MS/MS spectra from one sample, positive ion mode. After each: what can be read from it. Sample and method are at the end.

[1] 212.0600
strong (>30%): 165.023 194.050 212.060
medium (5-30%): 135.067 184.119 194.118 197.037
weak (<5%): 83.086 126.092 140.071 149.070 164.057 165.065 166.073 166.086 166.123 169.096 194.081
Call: C7H10N5OS+; most likely C7H9N5OS as [M+H]+. No structure assigned. Likely class: Imidazopyrimidines. RT 8.3 min.
Fragment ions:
  m/z 135.067 C6H7N4+ (loss of CH3NOS)
  m/z 165.023 C6H5N4S+ (loss of CH5NO)
  m/z 194.050 C7H8N5S+ (loss of H2O)
  m/z 197.037 C6H7N5OS+•
  m/z 212.060 C7H10N5OS+ precursor
Ranked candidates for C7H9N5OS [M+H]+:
  Cn1cnc2c([S+](C)[O-])nc(N)nc21 (in silico) 0.12
  something else 0.88

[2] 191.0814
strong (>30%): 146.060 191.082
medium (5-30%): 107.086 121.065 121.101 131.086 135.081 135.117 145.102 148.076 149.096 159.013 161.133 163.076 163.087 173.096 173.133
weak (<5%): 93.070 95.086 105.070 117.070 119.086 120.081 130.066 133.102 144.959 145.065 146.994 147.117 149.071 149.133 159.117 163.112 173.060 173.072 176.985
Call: Losses from the precursor: CO to 163.087, HNCO to 148.076, CH3NO to 146.060. Tentative formulas, best first: C10H11N2O2+ (score 0.74, explains 52%). Top candidate: [M+H]+ of C10H10N2O2. Under C10H11N2O2+: main product ions: 173.072 C10H9N2O+, 163.087 C9H11N2O+, 149.071 C8H9N2O+, 148.076 C9H10NO+, 146.060 C9H8NO+, 135.081 C9H11O+, 130.066 C9H8N+, 121.065 C8H9O+, 120.081 C8H10N+, 119.086 C9H11+, 117.070 C9H9+, 107.086 C8H11+, 105.070 C8H9+, 95.086 C7H11+, 93.070 C7H9+. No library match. RT 8.6 min.

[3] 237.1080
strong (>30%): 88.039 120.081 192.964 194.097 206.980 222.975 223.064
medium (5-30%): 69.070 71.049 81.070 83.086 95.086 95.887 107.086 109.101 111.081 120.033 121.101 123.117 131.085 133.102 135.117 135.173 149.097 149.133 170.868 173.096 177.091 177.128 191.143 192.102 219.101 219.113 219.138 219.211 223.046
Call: Fragments with one fitting formula: 149.097 C10H13O+, 135.117 C10H15+, 123.117 C9H15+, 121.101 C9H13+, 111.081 C7H11O+, 109.101 C8H13+, 107.086 C8H11+, 95.086 C7H11+, 88.039 C3H6NO2+, 83.086 C6H11+, 81.070 C6H9+, 71.049 C4H7O+, 69.070 C5H9+. Formula: undetermined. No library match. RT 7.8 min.

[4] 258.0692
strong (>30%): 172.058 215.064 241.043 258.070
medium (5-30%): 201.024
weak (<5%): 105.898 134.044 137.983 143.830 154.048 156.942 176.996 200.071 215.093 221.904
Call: Losses from the precursor: NH3 to 241.043, HNCO to 215.064. Tentative formulas, best first: C7H13N3NaO6+ (score 0.19, explains 66%). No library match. RT 6.9 min.

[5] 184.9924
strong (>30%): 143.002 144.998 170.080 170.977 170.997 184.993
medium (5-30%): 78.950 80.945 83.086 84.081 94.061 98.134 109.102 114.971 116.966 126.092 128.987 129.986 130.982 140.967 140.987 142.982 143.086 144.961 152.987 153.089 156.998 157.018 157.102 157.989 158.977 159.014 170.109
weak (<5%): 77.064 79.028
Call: Reads as iron adduct ion (FeC9H7N+). RT 6.3 min.

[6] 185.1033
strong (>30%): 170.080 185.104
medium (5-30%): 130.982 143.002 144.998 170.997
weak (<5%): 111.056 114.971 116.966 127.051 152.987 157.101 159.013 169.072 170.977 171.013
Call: Ion formula probably C7H13N4O2+. Possibly formed in the source. RT 8.5 min.
Fragment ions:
  m/z 169.072 C6H9N4O2+ (loss of CH4)
  m/z 170.080 C6H10N4O2+•
  m/z 185.104 C7H13N4O2+ precursor

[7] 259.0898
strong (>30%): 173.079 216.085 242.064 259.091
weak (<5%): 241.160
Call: Ion formula probably C8H16N2NaO6+. RT 8.6 min.
Fragment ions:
  m/z 173.079 C6H14NaO4+ (loss of C2H2N2O2)
  m/z 216.085 C7H15NNaO5+ (loss of HNCO)
  m/z 242.064 C8H13NNaO6+ (loss of NH3)
  m/z 259.091 C8H16N2NaO6+ precursor

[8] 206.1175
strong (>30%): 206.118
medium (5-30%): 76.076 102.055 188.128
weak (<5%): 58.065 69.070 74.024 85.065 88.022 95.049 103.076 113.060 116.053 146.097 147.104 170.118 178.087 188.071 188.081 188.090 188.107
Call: Ion formula probably C12H16NO2+. RT 8.2 min.
Fragment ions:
  m/z 58.065 C3H8N+ (loss of C9H8O2)
  m/z 74.024 C2H4NO2+ (loss of C10H12)
  m/z 76.076 C3H10NO+ (loss of C9H6O)
  m/z 102.055 C4H8NO2+ (loss of C8H8)
  m/z 103.076 C5H11O2+ (loss of C7H5N)
  m/z 146.097 C10H12N+ (loss of C2H4O2)
  m/z 178.087 C10H12NO2+ (loss of C2H4)
  m/z 188.107 C12H14NO+ (loss of H2O)
  m/z 206.118 C12H16NO2+ precursor

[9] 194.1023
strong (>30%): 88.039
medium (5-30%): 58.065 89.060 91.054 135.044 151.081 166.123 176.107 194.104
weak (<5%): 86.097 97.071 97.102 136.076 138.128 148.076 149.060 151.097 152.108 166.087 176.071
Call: [M+H]+ of C7H15NO5; best candidate, uncertain: 2-[2-(2-hydroxyethoxy)ethoxy]ethyl carbamate, NC(=O)OCCOCCOCCO. Likely class: Carboxylic acids and derivatives. RT 7.9 min.
Fragment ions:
  m/z 58.065 C3H8N+ (loss of C4H8O5)
  m/z 88.039 C3H6NO2+ (loss of C4H10O3)
  m/z 89.060 C4H9O2+ (loss of C3H7NO3)
  m/z 151.097 C6H15O4+ (loss of HNCO)
  m/z 194.104 C7H16NO5+ precursor
Ranked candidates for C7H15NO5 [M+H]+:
  2-[2-(2-hydroxyethoxy)ethoxy]ethyl carbamate, NC(=O)OCCOCCOCCO 0.57
  something else 0.43

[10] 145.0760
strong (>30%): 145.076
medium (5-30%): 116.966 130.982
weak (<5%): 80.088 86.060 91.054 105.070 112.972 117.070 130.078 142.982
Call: Ion formula probably C9H9N2+. RT 8.4 min.

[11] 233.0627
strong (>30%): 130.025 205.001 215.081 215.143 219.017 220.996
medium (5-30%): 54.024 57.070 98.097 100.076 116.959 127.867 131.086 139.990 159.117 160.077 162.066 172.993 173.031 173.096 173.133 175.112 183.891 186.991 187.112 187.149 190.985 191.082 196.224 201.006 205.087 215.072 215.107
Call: Formula: undetermined. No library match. RT 8.1 min.

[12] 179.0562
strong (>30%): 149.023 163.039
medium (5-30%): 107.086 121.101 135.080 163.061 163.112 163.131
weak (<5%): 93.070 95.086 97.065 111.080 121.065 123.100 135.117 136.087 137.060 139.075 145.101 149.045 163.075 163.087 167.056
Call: Fragments with one fitting formula: 163.061 C6H11O5+. Formula: undetermined. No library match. RT 6.5 min.

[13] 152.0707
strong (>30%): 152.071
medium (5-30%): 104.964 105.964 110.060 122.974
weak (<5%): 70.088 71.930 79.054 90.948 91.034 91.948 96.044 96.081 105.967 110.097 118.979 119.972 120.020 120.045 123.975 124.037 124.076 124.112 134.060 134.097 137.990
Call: Composition C8H10NO2+; not identified further. RT 7.1 min.

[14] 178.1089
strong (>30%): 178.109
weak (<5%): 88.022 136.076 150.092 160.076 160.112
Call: Ion formula probably C8H12N5+. RT 8.5 min.

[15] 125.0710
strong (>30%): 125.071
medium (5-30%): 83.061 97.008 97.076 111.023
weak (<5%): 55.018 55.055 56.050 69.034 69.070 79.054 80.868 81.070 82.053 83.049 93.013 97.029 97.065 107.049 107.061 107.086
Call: C6H9N2O+; most likely C6H8N2O as [M+H]+. No structure assigned. RT 7.2 min.

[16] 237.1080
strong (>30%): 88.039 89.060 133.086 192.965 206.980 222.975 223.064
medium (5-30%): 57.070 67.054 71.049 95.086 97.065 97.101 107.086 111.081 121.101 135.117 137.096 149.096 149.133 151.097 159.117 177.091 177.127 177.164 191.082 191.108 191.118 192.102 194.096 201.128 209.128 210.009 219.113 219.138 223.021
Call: Fragments with one fitting formula: 149.133 C11H17+, 133.086 C6H13O3+, 121.101 C9H13+, 107.086 C8H11+, 97.101 C7H13+, 97.065 C6H9O+, 95.086 C7H11+, 89.060 C4H9O2+, 88.039 C3H6NO2+, 71.049 C4H7O+, 67.054 C5H7+, 57.070 C4H9+. Possible markers: 133.086 (polyethylene glycol unit), 89.060 (polyethylene glycol unit). Formula: undetermined. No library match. RT 8.6 min.

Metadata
Acquired on: Q Exactive HF
Sample: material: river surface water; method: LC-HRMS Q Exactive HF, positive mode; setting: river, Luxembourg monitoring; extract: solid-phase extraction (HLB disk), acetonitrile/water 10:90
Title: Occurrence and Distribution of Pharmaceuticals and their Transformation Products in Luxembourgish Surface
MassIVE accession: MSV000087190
